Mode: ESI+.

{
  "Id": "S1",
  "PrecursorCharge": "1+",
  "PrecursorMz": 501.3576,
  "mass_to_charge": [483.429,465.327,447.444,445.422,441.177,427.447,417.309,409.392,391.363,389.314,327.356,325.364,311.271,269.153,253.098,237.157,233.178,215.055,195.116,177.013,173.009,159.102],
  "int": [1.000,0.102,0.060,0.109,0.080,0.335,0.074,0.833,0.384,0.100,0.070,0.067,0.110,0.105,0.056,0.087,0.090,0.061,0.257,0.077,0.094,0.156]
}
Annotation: Tentative composition C31H49O5+. Some main peaks are unassigned, so the spectrum may be mixed. Observed at 94.8 min. CE 35.

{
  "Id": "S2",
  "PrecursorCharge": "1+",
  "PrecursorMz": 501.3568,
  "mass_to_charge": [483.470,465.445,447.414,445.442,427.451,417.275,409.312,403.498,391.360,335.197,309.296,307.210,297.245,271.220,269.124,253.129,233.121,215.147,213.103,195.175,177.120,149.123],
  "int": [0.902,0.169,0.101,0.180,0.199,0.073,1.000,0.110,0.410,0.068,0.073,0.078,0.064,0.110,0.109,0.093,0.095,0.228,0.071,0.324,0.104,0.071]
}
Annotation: Tentative composition C31H49O5+. Some main peaks are unassigned, so the spectrum may be mixed. Observed at 94.8 min. CE 35.

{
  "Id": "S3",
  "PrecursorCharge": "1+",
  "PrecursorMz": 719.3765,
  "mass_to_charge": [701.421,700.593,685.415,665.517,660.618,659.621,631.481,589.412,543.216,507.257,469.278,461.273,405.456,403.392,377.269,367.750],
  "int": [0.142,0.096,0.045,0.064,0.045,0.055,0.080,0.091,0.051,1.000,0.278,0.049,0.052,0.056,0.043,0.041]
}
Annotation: Formula candidates: C42H55O10+, score 0.09. Observed at 95.3 min. CE 35.

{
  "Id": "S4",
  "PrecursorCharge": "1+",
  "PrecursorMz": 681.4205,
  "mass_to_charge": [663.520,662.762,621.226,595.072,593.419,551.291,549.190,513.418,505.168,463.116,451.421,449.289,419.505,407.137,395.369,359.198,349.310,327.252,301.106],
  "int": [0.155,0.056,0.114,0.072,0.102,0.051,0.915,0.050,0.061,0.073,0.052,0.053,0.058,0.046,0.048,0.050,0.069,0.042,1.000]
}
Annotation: Tentative composition C37H61O11+. Some main peaks are unassigned, so the spectrum may be mixed. Observed at 95.3 min. CE 35.

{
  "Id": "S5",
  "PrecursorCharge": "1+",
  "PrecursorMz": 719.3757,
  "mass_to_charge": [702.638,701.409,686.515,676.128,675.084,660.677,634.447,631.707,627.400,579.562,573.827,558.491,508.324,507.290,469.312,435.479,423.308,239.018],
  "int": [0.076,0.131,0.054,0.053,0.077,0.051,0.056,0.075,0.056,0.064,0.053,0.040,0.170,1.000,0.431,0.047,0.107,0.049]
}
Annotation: Formula candidates: C37H55N2O12+, score 0.11. Observed at 95.4 min. CE 35.

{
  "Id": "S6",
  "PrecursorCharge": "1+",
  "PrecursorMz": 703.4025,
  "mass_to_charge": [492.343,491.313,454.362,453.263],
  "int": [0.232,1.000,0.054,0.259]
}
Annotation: Formula candidates: C37H60NaO11+, score 0.65. If right, neutral C37H60O11, [M+Na]+. Assuming C37H60NaO11+: fragments: 491.313 C30H44NaO4+, 453.263 C26H38NaO5+. Observed at 95.4 min. CE 35.

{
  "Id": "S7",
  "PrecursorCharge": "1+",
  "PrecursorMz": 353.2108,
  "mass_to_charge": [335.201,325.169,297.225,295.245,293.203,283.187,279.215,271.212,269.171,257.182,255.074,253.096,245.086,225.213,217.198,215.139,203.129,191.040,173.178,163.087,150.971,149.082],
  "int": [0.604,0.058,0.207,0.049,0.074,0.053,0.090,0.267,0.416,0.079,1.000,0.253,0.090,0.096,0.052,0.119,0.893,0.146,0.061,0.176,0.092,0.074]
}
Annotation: Neutral losses: H2O to 335.201. Observed at 95.8 min. CE 35.

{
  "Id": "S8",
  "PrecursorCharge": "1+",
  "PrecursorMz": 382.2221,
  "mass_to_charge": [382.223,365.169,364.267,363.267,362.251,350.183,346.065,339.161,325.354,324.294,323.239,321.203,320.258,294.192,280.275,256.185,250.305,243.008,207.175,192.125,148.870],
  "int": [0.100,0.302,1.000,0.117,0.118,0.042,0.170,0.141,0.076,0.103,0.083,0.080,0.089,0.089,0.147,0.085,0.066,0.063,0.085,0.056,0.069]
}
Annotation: Tentative composition C20H32NO6+. This scan alone may not settle the call. Some main peaks are unassigned, so the spectrum may be mixed. Observed at 96.4 min. CE 35.

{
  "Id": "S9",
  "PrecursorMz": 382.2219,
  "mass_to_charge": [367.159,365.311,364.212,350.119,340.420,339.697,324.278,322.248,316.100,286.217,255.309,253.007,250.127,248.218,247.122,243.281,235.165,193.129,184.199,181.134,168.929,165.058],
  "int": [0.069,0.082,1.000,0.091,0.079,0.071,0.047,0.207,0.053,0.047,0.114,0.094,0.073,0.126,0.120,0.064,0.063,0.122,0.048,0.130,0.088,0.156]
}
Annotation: Tentative composition C20H32NO6+. Observed at 96.4 min. CE 35.
Fragment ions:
  364.212 C20H30NO5+ (H2O lost)
  286.217 C19H28NO+ (CH4O5 lost)
  165.058 C12H7N+•

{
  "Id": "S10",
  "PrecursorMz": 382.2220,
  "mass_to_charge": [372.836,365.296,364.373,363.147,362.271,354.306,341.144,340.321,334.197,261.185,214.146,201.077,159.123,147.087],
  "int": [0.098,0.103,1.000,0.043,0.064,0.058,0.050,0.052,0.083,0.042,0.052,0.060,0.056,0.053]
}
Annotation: Tentative composition C20H32NO6+. This scan alone may not settle the call. Some main peaks are unassigned, so the spectrum may be mixed. Observed at 96.4 min. CE 35.

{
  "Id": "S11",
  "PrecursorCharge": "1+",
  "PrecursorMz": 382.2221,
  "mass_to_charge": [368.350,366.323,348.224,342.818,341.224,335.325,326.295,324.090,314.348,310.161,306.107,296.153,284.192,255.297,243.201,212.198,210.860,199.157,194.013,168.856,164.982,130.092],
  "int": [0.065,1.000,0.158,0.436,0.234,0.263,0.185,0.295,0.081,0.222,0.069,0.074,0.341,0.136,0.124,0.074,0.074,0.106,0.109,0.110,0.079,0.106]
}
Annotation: Tentative composition C20H32NO6+. This scan alone may not settle the call. Some main peaks are unassigned, so the spectrum may be mixed. Observed at 96.5 min. CE 35.

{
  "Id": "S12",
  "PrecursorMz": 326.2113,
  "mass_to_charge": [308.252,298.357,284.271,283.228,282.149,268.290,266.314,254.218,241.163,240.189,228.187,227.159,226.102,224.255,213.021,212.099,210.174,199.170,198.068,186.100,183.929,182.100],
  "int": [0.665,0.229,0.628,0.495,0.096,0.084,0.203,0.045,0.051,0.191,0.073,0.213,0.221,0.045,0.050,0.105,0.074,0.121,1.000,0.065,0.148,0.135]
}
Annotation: Tentative composition C21H28NO2+. Some main peaks are unassigned, so the spectrum may be mixed. Observed at 96.8 min. CE 35.

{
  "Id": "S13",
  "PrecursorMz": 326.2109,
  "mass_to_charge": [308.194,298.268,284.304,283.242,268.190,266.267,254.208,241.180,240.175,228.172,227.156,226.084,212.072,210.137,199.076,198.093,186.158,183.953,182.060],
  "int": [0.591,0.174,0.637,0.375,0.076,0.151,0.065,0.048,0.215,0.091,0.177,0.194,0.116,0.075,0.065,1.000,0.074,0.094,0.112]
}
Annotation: Tentative composition C21H28NO2+. This scan alone may not settle the call. Some main peaks are unassigned, so the spectrum may be mixed. Observed at 96.9 min. CE 35.

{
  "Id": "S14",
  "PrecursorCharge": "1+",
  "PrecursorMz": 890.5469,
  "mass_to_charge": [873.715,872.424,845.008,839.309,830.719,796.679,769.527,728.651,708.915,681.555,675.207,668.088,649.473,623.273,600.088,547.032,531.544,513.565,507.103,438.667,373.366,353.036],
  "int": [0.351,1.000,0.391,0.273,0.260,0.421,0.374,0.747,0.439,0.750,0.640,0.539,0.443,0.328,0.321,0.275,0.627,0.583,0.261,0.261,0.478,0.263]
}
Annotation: Tentative composition C45H80NO16+. Some main peaks are unassigned, so the spectrum may be mixed. Observed at 97.0 min. CE 35.

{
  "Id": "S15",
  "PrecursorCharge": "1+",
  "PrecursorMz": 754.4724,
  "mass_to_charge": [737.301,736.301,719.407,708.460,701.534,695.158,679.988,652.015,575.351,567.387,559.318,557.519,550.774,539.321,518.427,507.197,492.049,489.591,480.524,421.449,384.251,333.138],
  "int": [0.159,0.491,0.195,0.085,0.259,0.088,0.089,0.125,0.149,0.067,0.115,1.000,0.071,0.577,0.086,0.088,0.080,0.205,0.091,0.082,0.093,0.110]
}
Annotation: Tentative composition C40H68NO12+. Some main peaks are unassigned, so the spectrum may be mixed. Observed at 97.1 min. CE 35.

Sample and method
Listed for the study as a whole: Petroselinum crispum, blank sample
Instrument: LTQ-FT (Thermo Fisher Scientific)
Run details: treatment: greenhouse grown; cultivar: Paramount; organism: Petroselinum crispum; tissue: shoot
Title: LC-MS analysis of parsley
